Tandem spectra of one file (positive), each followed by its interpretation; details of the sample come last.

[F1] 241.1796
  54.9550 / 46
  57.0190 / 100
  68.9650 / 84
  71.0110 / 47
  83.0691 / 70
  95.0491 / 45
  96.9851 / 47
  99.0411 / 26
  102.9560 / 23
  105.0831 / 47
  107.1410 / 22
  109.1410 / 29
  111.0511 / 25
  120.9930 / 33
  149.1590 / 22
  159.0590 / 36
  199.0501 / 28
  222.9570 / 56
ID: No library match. No confident formula. Retention time: 49.6 min.

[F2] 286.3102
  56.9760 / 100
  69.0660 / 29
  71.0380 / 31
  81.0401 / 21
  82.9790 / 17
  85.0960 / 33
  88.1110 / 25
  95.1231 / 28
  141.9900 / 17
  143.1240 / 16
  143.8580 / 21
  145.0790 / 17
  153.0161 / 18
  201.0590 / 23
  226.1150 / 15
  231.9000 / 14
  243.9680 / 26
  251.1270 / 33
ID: Ion formula probably C18H40NO+. Much of the strong signal is not assigned to this ion. Retention time: 49.6 min.

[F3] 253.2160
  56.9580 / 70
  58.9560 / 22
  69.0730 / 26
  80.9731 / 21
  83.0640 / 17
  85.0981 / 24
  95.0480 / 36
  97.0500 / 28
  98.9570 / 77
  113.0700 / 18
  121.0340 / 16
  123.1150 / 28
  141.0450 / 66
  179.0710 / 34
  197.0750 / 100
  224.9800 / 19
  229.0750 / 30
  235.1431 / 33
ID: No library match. No confident formula. Retention time: 49.6 min.

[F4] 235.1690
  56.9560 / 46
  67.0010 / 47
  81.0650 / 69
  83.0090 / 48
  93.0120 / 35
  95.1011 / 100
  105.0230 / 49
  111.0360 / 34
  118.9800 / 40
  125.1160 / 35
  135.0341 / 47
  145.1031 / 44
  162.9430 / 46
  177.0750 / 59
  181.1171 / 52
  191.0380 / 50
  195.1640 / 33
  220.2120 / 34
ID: Ion formula probably C15H23O2+. Much of the strong signal is not assigned to this ion. Retention time: 49.6 min.

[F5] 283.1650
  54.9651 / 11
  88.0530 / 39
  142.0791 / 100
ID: Ion formula probably C14H23N2O4+. A better scan would help confirm this. Retention time: 49.7 min.

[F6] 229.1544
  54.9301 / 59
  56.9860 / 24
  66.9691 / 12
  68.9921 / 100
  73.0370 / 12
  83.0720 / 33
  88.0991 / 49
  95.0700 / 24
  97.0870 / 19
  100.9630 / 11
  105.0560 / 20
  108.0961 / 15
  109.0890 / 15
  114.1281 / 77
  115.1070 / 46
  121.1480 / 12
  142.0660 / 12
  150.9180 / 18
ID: Ion formula probably C11H21N2O3+. A better scan would help confirm this. Retention time: 49.7 min.

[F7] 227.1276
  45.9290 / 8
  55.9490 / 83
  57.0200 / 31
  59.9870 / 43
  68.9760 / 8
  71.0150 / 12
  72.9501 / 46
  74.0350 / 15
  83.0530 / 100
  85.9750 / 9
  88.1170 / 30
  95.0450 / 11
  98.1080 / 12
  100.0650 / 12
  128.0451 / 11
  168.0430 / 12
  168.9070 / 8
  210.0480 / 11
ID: The ion is C12H19O4+. A better scan would help confirm this. Much of the strong signal is not assigned to this ion. Retention time: 49.7 min.

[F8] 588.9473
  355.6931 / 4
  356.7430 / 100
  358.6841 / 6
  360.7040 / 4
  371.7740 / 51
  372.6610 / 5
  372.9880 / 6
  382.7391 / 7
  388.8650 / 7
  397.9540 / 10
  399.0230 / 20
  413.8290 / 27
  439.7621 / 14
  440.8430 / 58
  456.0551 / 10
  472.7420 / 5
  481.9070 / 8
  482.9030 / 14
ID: Reads as inorganic or metal-containing ion. Confidence 0.65. Retention time: 49.7 min.

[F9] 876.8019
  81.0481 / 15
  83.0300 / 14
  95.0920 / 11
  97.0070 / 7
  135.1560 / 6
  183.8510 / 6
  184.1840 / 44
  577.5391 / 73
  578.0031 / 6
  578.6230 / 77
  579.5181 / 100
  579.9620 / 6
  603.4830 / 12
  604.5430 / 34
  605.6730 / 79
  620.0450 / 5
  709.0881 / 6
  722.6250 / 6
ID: Ion formula probably C55H106NO6+. Retention time: 49.7 min.

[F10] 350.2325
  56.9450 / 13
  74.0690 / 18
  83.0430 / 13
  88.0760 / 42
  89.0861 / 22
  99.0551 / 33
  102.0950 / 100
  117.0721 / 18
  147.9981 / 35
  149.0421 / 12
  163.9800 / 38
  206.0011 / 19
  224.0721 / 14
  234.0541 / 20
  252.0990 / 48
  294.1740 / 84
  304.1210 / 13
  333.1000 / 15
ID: Ion formula probably C20H32NO4+. Much of the strong signal is not assigned to this ion. Retention time: 49.7 min.

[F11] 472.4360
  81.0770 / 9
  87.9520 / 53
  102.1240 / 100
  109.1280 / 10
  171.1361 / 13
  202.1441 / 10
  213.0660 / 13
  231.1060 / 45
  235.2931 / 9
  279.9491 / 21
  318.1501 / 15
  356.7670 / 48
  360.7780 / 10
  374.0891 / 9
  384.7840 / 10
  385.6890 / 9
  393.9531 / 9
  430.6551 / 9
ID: Ion formula probably C28H58NO4+. Much of the strong signal is not assigned to this ion. Retention time: 49.7 min.

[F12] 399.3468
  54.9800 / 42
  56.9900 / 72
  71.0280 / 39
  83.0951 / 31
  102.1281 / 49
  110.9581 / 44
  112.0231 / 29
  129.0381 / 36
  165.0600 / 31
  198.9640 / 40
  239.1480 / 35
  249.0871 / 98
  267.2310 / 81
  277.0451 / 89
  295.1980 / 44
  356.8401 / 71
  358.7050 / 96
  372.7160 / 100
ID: Ion formula probably C24H47O4+. Much of the strong signal is not assigned to this ion. Retention time: 49.7 min.

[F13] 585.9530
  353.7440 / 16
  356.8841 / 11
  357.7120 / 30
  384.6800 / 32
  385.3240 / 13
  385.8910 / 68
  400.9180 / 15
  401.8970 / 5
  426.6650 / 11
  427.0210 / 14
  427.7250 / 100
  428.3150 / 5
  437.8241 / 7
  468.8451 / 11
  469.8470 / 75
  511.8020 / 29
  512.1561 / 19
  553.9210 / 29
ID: Reads as inorganic or metal-containing ion. Confidence 0.65. Retention time: 49.7 min.

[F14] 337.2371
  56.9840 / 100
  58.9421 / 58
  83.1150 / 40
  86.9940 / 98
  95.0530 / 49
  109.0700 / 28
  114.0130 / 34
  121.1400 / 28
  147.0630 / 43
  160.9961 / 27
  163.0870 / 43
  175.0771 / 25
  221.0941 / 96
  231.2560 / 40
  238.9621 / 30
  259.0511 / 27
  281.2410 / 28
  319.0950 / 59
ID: Ion formula probably C20H33O4+. Much of the strong signal is not assigned to this ion. Retention time: 49.7 min.

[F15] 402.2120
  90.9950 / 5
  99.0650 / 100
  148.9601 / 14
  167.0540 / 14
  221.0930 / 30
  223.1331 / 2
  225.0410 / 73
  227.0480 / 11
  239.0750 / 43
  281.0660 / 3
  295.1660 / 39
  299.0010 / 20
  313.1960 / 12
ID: Reads as siloxane background ion. A better scan would help confirm this. Confidence 0.93. Retention time: 49.7 min.

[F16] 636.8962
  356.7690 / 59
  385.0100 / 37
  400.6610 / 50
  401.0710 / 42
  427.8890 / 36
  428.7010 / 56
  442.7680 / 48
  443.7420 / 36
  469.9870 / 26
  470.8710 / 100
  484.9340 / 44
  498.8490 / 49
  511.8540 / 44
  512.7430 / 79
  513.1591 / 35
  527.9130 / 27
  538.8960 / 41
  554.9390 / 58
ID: Reads as inorganic or metal-containing ion. Confidence 0.65. Retention time: 49.7 min.

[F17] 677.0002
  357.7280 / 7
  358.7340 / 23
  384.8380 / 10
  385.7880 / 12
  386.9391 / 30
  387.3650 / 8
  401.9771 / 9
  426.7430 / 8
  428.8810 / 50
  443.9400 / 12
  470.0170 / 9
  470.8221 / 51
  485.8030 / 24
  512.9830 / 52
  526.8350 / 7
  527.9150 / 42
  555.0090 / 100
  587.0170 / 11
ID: Reads as inorganic or metal-containing ion. Confidence 0.65. Retention time: 49.7 min.

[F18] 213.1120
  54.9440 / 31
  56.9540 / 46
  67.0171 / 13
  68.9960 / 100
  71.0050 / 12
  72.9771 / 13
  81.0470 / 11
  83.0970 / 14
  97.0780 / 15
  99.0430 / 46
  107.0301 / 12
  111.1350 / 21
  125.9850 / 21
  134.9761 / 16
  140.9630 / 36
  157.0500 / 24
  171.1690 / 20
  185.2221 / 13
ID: Ion formula probably C11H17O4+. Much of the strong signal is not assigned to this ion. Retention time: 49.7 min.

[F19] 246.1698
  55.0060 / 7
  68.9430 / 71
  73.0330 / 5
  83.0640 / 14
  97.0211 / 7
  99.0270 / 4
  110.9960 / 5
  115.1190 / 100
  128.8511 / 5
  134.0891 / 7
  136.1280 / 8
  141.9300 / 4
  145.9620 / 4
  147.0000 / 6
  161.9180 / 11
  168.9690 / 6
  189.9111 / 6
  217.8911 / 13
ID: Ion formula probably C12H24NO4+. A better scan would help confirm this. Much of the strong signal is not assigned to this ion. Retention time: 49.7 min.

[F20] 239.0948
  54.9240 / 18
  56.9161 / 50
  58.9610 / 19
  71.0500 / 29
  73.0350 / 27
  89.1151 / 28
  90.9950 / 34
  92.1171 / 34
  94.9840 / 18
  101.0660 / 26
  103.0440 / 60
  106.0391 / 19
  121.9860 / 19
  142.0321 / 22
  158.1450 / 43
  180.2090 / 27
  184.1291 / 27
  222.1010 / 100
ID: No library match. No confident formula. Retention time: 49.7 min.

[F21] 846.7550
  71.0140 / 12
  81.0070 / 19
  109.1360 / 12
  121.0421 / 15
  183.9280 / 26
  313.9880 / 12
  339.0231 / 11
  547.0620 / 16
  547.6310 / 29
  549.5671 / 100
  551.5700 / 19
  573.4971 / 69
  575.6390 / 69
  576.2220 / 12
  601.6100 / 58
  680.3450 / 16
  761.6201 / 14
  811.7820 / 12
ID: Ion formula probably C53H100NO6+. Retention time: 49.7 min.

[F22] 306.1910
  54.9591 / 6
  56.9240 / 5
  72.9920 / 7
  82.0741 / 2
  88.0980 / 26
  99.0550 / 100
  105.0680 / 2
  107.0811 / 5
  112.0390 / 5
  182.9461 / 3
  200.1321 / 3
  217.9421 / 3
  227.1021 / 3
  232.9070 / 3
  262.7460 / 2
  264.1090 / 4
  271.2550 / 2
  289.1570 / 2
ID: Ion formula probably C14H28NO6+. A better scan would help confirm this. Much of the strong signal is not assigned to this ion. Retention time: 49.7 min.

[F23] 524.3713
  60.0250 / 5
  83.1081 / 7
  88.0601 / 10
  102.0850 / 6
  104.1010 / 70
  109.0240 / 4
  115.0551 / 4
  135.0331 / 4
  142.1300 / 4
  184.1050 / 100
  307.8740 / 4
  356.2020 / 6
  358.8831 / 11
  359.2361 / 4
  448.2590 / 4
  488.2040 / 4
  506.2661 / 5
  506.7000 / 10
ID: Ion formula probably C26H55NO7P+. A better scan would help confirm this. Much of the strong signal is not assigned to this ion. Retention time: 49.7 min.

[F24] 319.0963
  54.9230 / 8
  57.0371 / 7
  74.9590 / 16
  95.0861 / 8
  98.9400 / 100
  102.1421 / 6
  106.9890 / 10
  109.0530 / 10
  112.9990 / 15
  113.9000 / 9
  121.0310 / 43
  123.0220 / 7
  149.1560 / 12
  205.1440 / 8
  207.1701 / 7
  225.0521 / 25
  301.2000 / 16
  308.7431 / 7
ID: Ion formula probably C20H15O4+. Much of the strong signal is not assigned to this ion. Retention time: 49.7 min.

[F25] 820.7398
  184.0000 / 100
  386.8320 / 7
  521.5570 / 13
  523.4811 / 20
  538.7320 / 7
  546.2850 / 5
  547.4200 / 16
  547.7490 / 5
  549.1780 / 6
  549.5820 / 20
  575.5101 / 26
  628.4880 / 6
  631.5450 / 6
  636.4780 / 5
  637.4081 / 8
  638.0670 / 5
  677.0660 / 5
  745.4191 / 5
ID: Ion formula probably C51H98NO6+. Retention time: 49.7 min.

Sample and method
Sample origin: Homo sapiens
Mass spectrometer: Orbitrap Eclipse
Material: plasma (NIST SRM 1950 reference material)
Method: MS/MS in quadrupole linear ion trap
Study: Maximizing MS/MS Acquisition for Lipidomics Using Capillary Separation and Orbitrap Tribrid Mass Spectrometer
